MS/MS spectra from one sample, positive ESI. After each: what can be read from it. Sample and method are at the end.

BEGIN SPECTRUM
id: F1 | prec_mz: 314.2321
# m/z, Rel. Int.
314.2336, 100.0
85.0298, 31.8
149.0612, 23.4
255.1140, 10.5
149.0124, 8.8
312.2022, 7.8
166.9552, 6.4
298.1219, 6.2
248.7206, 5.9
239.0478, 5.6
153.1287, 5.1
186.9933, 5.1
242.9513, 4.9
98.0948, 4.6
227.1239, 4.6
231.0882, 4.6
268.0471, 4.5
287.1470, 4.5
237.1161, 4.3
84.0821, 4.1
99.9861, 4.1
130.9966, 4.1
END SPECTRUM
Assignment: Ion formula probably C17H32NO4+. This scan alone may not settle the call. It comes off at 5.7 min.

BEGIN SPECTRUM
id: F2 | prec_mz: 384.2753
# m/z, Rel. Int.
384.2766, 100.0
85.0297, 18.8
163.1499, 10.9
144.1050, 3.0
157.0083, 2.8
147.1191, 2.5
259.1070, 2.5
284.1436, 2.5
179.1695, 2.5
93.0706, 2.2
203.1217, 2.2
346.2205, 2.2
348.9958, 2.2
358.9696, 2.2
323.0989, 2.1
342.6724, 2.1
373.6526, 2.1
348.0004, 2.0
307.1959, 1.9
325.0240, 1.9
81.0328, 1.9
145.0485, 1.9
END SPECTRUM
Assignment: Ion formula probably C21H38NO5+. It comes off at 6.2 min.

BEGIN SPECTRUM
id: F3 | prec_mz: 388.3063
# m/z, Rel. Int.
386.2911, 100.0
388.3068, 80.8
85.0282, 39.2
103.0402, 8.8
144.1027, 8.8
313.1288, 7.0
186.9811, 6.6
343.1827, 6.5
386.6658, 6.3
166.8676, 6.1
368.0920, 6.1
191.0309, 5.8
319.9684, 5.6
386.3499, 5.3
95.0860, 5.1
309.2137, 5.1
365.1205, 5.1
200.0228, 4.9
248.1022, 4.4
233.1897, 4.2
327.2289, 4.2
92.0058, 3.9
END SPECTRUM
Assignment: Ion formula probably C21H42NO5+. It comes off at 6.5 min.

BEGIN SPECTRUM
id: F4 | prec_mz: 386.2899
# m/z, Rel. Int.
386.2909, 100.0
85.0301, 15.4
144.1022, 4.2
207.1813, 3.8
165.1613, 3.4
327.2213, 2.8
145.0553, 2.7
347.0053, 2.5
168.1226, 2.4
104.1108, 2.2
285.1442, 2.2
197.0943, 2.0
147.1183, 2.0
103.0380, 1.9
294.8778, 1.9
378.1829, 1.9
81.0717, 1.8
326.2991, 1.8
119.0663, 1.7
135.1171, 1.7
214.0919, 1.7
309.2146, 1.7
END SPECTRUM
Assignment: Ion formula probably C21H40NO5+. This scan alone may not settle the call. It comes off at 6.6 min.

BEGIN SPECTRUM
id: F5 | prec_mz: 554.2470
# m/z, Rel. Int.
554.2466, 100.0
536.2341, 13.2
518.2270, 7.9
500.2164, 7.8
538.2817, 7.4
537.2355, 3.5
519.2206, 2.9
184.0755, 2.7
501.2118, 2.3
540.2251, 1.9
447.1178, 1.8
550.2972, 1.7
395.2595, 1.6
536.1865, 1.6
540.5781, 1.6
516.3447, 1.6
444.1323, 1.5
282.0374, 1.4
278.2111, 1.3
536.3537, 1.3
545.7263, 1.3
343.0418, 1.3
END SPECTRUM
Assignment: Tentative formulas, best first: C23H40NO14+ (39% of fragment height); C30H34F2N3O5+ (43% of fragment height). Losses from the precursor: 2 H2O to 518.2270, 3 H2O to 500.2164. It comes off at 5.6 min.

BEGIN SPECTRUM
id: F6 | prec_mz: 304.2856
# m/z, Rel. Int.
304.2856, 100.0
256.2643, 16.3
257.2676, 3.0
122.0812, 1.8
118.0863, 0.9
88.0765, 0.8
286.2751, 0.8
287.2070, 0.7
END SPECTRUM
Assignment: [M+H]+ of C17H37NO3; a weak lead is N,N-bis(2-hydroxyethyl)tridecan-1-amine oxide, CCCCCCCCCCCCC[N+]([O-])(CCO)CCO or something close to it. Likely class: Organonitrogen compounds. It comes off at 7.0 min.
Assigned peaks: 88.0765 C4H10NO+; 118.0863 C5H12NO2+; 122.0812 C4H12NO3+; 256.2643 C16H34NO+; 286.2751 C17H36NO2+; 304.2856 C17H38NO3+ (precursor)
Possible structures for C17H37NO3 [M+H]+ (probability): N,N-bis(2-hydroxyethyl)tridecan-1-amine oxide, CCCCCCCCCCCCC[N+]([O-])(CCO)CCO, p=0.40; none of these, p=0.60

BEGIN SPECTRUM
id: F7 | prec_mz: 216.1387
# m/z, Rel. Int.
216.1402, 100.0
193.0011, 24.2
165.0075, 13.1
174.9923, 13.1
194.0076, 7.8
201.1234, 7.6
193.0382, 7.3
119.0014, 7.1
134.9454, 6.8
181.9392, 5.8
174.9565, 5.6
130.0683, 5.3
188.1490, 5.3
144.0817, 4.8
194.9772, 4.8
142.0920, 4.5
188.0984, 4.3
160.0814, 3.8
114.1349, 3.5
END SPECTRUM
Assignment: Ion formula probably C14H18NO+. This scan alone may not settle the call. It comes off at 6.7 min.

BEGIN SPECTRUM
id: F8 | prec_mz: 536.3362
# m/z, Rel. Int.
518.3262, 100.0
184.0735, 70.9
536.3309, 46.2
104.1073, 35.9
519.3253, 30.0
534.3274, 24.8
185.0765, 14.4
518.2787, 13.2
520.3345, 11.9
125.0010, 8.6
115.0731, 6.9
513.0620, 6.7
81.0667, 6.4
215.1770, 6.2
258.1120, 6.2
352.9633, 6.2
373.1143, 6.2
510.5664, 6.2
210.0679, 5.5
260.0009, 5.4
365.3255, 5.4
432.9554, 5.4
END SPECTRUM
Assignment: Ion formula probably C26H51NO8P+. This ion alone may not settle the call. It comes off at 6.7 min.
Assigned peaks: 104.1073 C5H14NO+; 125.0010 C2H6O4P+; 184.0735 C5H15NO4P+; 518.3262 C26H49NO7P+

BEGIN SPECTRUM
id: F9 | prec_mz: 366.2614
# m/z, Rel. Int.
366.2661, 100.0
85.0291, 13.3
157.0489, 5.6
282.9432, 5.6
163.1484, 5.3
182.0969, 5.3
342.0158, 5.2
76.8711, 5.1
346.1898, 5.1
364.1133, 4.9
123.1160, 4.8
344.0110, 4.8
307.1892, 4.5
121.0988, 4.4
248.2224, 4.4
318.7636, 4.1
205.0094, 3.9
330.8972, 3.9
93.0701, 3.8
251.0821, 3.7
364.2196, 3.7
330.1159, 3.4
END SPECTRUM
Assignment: Losses from the precursor: C3H9N to 307.1892. Low-mass fragments fit 163.1484 C12H19+, 93.0701 C7H9+, 85.0291 C4H5O2+. It comes off at 6.5 min.

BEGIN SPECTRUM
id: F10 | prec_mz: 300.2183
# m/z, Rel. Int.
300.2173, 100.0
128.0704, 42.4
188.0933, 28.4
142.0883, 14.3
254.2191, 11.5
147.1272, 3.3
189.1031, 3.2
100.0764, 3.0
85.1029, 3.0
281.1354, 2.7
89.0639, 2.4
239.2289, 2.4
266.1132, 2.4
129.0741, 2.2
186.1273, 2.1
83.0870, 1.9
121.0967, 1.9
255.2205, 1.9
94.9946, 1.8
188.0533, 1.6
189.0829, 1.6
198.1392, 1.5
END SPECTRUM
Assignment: Ion formula probably C16H30NO4+. This scan alone may not settle the call. It comes off at 5.6 min.

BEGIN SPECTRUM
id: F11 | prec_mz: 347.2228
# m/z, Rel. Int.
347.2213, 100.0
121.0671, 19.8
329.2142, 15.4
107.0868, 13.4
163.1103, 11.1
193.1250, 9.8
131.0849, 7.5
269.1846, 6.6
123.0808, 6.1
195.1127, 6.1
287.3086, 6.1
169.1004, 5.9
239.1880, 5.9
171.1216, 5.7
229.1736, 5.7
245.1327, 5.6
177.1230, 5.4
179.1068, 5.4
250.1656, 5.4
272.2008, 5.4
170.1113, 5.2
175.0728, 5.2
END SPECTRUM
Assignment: Ion formula probably C21H31O4+. It comes off at 5.7 min.

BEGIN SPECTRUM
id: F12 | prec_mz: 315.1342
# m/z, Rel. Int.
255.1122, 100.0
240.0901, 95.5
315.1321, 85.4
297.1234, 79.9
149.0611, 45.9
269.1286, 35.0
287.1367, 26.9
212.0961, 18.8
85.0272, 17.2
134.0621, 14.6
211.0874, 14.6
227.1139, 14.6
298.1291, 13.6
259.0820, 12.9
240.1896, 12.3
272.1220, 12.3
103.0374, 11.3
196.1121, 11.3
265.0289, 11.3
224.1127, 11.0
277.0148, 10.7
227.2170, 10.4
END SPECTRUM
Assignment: Tentative formulas, best first: C17H19N2O4+ (47% of fragment height). Top candidate: [M+H]+ of C17H18N2O4. Under C17H19N2O4+: main product ions: 297.1234 C17H17N2O3+, 269.1286 C16H17N2O2+, 255.1122 C15H15N2O2+, 211.0874 C13H11N2O+, 196.1121 C14H14N+. Losses from the precursor: H2O to 297.1234, CH2O2 to 269.1286, C2H4O2 to 255.1122. It comes off at 5.7 min.

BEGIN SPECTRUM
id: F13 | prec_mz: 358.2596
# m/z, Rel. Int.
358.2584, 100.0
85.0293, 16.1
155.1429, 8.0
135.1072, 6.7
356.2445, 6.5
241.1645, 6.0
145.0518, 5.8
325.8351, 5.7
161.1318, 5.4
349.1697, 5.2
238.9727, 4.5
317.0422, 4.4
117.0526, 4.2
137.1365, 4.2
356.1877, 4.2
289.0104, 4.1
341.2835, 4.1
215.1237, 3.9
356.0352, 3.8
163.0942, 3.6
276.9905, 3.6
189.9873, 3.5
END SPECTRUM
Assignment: Ion formula probably C19H36NO5+. It comes off at 5.7 min.

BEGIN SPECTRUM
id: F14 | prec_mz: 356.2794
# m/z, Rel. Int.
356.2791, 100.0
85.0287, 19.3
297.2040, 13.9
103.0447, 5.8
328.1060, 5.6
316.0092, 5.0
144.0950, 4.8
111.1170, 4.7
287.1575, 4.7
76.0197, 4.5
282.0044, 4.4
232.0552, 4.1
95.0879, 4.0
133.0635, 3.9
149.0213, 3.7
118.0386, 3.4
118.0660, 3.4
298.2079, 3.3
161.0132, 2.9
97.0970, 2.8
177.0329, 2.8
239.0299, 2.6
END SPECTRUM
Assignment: Ion formula probably C20H38NO4+. It comes off at 6.9 min.

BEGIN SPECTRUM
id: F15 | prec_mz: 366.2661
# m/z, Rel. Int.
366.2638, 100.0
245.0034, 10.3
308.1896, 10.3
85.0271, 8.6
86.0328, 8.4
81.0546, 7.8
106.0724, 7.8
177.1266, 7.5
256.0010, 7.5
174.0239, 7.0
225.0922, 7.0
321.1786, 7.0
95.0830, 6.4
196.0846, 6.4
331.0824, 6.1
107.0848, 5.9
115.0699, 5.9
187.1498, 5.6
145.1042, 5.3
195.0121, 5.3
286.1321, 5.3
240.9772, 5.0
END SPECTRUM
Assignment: Ion formula probably C21H36NO4+. This scan alone may not settle the call. It comes off at 6.5 min.

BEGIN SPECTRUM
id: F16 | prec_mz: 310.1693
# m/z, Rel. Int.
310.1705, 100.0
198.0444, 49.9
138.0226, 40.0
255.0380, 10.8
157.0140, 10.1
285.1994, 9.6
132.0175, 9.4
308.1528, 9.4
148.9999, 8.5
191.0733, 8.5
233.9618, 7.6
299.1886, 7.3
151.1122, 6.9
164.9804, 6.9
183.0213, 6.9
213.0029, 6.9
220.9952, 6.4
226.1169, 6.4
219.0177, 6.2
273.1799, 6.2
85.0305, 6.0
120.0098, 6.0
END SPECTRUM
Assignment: Tentative formulas, best first: C13H28NO5S+ (40% of fragment height). Low-mass fragments fit 151.1122 C10H15O+. It comes off at 5.5 min.

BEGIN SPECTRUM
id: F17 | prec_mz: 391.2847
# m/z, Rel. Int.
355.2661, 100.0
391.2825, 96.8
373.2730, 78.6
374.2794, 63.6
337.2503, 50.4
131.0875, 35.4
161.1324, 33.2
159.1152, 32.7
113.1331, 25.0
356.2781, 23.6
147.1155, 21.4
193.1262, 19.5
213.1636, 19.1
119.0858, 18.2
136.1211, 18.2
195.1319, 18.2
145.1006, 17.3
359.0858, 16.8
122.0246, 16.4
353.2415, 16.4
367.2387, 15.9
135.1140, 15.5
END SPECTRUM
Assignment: Losses from the precursor: H2O to 373.2730. Low-mass fragments fit 161.1324 C12H17+, 119.0858 C9H11+, 113.1331 C8H17+. It comes off at 6.2 min.

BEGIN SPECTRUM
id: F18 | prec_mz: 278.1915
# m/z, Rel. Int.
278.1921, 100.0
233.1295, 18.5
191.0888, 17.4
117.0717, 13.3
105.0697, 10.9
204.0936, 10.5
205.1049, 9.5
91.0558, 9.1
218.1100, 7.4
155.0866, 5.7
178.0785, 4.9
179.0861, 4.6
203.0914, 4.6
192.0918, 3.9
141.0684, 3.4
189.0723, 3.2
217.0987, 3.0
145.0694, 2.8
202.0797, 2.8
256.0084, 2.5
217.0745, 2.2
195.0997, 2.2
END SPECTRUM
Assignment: The ion is C20H24N+. This scan alone may not settle the call. It comes off at 5.7 min.

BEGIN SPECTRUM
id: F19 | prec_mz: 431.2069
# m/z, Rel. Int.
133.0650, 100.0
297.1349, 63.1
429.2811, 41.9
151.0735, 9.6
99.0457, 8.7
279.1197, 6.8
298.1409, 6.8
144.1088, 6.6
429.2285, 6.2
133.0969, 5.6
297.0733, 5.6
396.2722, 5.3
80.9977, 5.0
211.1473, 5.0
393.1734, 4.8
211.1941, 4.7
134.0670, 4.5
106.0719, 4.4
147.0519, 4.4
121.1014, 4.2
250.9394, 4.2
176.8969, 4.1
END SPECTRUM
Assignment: Ion formula probably C24H31O7+. This scan alone may not settle the call. It comes off at 6.9 min.
Assigned peaks: 80.9977 C4HO2+; 121.1014 C9H13+; 133.0650 C9H9O+; 297.1349 C15H21O6+

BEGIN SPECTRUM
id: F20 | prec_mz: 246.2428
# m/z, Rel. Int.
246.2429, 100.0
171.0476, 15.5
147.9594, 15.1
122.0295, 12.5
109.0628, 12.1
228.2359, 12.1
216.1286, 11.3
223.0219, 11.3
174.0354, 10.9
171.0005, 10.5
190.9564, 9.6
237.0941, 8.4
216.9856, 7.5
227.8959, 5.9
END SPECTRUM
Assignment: Ion formula probably C14H32NO2+. This scan alone may not settle the call. It comes off at 5.7 min.

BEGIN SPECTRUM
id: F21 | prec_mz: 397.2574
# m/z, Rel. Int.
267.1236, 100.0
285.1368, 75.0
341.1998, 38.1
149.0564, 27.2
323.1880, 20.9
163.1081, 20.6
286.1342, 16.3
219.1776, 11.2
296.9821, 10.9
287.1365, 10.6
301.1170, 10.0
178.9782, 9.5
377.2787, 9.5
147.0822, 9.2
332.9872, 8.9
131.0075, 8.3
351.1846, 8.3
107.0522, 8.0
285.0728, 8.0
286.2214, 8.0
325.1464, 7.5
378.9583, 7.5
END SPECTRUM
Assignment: Ion formula probably C22H37O6+. This scan alone may not settle the call. Some main peaks are unassigned, so the spectrum may be mixed. It comes off at 7.0 min.

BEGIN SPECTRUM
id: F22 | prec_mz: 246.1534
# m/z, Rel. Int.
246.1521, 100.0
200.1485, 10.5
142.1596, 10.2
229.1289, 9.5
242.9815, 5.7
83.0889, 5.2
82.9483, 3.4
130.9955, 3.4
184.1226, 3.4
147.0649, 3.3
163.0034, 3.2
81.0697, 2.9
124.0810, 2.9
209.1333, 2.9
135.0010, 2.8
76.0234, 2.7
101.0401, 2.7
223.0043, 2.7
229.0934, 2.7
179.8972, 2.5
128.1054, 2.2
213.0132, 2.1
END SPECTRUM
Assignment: Ion formula probably C12H24NO2S+. This scan alone may not settle the call. It comes off at 5.8 min.

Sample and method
Source: Mus musculus
Mass spectrometer: Bruker impact HD (Q-TOF)
Material: placenta
Time: embryonic day 17.5
Study: Maternal and fetal metabolites during MIA (mouse) Streptomycin/control E17.5
